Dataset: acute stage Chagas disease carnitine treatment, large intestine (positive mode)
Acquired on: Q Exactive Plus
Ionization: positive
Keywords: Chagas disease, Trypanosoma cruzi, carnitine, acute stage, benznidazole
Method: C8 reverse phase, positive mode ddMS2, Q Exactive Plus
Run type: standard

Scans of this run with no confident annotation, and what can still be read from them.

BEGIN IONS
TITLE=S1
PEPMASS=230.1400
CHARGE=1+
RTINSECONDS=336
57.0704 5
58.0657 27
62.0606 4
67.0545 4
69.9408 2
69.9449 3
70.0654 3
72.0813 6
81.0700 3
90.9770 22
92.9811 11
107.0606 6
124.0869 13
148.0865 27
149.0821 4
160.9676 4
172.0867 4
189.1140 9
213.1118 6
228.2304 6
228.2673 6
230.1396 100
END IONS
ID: Tentative composition C12H16N5+. (p = 0.61).
Assigned peaks: 57.0704: C4H9+; 58.0657: C3H8N+; 67.0545: C5H7+; 70.0654: C4H8N+; 72.0813: C4H10N+; 81.0700: C6H9+; 107.0606: C6H7N2+; 124.0869: C6H10N3+; 148.0865: C8H10N3+ loss of C4H6N2; 149.0821: C7H9N4+ loss of C5H7N; 172.0867: C10H10N3+ loss of C2H6N2; 189.1140: C10H13N4+ loss of C2H3N; 230.1396: C12H16N5+ (precursor)

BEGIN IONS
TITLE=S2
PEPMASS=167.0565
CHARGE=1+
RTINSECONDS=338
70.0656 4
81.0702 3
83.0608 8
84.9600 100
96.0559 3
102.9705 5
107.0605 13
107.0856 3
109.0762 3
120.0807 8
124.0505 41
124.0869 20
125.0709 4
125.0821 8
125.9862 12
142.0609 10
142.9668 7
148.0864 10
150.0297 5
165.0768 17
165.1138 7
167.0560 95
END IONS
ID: Likely formula C6H6N4O2 ([M+H]+, ion C6H7N4O2+). Much of the strong signal is not assigned to this ion.

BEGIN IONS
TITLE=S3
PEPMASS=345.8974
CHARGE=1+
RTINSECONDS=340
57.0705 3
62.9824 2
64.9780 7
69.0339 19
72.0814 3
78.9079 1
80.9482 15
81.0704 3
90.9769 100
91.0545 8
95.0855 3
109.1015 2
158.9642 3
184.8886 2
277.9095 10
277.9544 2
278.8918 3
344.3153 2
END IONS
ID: Low-mass fragments fit 91.0545 C7H7+, 69.0339 C4H5O+.
